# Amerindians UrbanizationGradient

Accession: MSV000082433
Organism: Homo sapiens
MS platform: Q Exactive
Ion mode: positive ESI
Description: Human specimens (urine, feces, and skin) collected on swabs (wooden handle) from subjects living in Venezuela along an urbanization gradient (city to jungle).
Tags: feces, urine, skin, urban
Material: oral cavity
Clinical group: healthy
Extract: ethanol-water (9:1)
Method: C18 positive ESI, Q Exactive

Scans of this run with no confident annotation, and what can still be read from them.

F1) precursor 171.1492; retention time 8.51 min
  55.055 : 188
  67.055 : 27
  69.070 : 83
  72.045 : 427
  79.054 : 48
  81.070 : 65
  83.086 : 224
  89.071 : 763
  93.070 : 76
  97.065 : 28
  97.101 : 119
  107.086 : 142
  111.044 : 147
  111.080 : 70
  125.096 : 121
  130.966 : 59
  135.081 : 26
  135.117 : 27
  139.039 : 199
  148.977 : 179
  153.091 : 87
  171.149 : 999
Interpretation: [M+H]+ of C9H18N2O; best candidate, uncertain: 3-Cyclohexyl-1,1-dimethylurea, CN(C)C(=O)NC1CCCCC1.
Peaks:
  55.055 C4H7+
  69.070 C5H9+
  72.045 C3H6NO+ loss of C6H13N
  79.054 C6H7+ loss of C3H12N2O
  81.070 C6H9+ loss of C3H10N2O
  83.086 C6H11+ loss of C3H8N2O
  89.071 C3H9N2O+ loss of C6H10
  93.070 C7H9+ loss of C2H10N2O
  97.101 C7H13+ loss of C2H6N2O
  107.086 C8H11+ loss of CH8N2O
  111.080 C7H11O+ loss of C2H8N2
  171.149 precursor
Candidates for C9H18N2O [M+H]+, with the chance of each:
  3-Cyclohexyl-1,1-dimethylurea, CN(C)C(=O)NC1CCCCC1, p=52%
  N,N,4,4,6-pentamethyl-5,6-dihydro-1,3-oxazin-2-amine, CC1CC(C)(C)N=C(N(C)C)O1, p=4%
  something else, p=44%

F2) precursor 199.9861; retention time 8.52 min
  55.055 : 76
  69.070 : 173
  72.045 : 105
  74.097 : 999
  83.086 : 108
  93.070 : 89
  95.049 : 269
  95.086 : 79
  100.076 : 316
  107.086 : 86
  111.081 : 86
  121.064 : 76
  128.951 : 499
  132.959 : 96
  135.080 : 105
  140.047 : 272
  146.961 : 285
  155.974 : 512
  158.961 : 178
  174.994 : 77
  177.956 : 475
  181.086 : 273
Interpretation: Likely inorganic or metal-containing ion. A better scan would help confirm this.

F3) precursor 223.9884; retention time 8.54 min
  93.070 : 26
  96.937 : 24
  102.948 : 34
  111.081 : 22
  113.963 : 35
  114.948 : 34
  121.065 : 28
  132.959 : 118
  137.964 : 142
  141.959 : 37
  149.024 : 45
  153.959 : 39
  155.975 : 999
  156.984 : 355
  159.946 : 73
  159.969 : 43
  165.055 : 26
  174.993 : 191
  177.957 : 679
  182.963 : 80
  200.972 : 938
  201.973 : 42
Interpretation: Likely inorganic or metal-containing ion.

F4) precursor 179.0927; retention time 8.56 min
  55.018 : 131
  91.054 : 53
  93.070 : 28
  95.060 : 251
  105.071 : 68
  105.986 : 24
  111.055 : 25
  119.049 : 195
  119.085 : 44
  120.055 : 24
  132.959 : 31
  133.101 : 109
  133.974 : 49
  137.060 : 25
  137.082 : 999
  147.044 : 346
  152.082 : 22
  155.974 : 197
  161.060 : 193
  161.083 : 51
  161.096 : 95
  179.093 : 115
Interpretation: Ion C8H11N4O+, likely [M+H]+ of C8H10N4O; structure open. A better scan would help confirm this.
Peaks:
  55.018 C3H3O+
  95.060 C5H7N2+ loss of C3H4N2O
  137.082 C6H9N4+ loss of C2H2O
  161.083 C8H9N4+ loss of H2O
  179.093 precursor

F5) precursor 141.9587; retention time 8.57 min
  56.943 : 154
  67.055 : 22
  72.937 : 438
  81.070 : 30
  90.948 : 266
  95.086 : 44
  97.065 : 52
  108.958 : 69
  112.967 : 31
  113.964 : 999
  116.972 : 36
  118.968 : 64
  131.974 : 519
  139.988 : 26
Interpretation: Likely inorganic or metal-containing ion.

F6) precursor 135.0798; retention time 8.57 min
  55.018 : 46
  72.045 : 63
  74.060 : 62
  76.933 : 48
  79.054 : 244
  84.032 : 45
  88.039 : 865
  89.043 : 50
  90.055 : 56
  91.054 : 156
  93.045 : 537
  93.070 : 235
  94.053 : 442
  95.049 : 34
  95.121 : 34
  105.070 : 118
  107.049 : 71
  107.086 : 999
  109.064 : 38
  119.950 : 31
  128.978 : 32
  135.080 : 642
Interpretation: The ion is C9H11O+. A better scan would help confirm this.

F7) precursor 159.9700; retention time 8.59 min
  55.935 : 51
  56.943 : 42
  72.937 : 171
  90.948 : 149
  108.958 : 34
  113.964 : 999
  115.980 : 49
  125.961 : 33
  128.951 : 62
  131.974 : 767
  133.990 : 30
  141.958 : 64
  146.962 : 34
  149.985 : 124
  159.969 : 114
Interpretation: Likely inorganic or metal-containing ion.

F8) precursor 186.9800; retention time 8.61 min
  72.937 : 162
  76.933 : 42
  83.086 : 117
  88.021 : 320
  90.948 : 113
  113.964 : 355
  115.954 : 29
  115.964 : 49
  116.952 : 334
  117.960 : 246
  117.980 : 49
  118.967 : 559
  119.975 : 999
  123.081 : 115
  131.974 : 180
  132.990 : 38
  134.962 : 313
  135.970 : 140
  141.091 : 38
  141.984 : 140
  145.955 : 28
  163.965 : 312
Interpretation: Likely inorganic or metal-containing ion.

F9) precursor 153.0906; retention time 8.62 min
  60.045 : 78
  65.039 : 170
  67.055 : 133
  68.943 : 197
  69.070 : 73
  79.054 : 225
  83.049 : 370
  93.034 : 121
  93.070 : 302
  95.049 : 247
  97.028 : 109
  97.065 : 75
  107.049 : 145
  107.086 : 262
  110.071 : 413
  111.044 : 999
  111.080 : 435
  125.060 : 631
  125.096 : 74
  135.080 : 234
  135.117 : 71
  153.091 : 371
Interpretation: Tentative composition C9H13O2+.
Peaks:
  65.039 C5H5+ loss of C4H8O2
  67.055 C5H7+ loss of C4H6O2
  69.070 C5H9+ loss of C4H4O2
  79.054 C6H7+ loss of C3H6O2
  83.049 C5H7O+ loss of C4H6O
  93.034 C6H5O+ loss of C3H8O
  93.070 C7H9+ loss of C2H4O2
  95.049 C6H7O+ loss of C3H6O
  97.028 C5H5O2+ loss of C4H8
  97.065 C6H9O+ loss of C3H4O
  107.049 C7H7O+ loss of C2H6O
  107.086 C8H11+ loss of CH2O2
  111.044 C6H7O2+ loss of C3H6
  111.080 C7H11O+ loss of C2H2O
  125.060 C7H9O2+ loss of C2H4
  153.091 precursor

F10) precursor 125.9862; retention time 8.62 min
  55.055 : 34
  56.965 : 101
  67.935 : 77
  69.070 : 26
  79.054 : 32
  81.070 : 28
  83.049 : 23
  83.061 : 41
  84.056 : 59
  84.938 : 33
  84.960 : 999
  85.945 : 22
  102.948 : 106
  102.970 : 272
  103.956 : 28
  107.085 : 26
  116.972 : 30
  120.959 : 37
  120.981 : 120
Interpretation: Likely inorganic or metal-containing ion.

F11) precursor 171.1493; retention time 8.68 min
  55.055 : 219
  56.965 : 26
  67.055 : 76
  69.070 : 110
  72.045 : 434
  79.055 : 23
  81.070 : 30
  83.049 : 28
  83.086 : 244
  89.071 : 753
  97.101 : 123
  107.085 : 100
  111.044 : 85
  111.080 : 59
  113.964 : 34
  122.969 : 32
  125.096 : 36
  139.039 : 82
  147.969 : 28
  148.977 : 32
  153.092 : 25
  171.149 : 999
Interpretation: [M+H]+ of C9H18N2O; a weak lead is 3-Cyclohexyl-1,1-dimethylurea, CN(C)C(=O)NC1CCCCC1 or something close to it.
Peaks:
  55.055 C4H7+
  67.055 C5H7+
  69.070 C5H9+
  72.045 C3H6NO+ loss of C6H13N
  83.086 C6H11+ loss of C3H8N2O
  89.071 C3H9N2O+ loss of C6H10
  97.101 C7H13+ loss of C2H6N2O
  107.085 C8H11+ loss of CH8N2O
  111.080 C7H11O+ loss of C2H8N2
  171.149 precursor
Candidates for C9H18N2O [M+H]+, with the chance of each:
  3-Cyclohexyl-1,1-dimethylurea, CN(C)C(=O)NC1CCCCC1, p=31%
  something else, p=69%

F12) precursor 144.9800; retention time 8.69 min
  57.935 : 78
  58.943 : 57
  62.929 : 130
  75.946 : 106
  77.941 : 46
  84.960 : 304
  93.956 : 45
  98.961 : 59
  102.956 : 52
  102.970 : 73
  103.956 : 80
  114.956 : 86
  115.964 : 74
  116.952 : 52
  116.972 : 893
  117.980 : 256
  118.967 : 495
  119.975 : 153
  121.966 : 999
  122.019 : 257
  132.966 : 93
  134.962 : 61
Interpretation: Likely inorganic or metal-containing ion.

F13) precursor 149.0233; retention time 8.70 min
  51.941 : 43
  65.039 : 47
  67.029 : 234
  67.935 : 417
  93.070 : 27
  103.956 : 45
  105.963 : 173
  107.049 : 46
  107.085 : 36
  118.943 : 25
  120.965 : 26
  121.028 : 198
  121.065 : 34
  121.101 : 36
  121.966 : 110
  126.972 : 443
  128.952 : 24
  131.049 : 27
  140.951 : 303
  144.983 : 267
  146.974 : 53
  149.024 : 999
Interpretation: The ion is C8H5O3+. A better scan would help confirm this. Much of the strong signal is not assigned to this ion.

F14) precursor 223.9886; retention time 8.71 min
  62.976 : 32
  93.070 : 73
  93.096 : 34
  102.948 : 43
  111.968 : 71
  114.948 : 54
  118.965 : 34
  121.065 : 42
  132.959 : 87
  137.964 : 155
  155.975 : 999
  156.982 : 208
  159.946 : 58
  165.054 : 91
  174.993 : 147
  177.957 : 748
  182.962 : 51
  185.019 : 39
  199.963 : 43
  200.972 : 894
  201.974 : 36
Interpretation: Likely inorganic or metal-containing ion.

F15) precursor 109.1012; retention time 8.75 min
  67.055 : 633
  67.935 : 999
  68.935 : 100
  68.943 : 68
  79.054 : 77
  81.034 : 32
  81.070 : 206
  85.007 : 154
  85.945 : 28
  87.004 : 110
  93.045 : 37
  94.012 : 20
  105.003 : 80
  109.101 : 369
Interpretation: The ion is C8H13+.
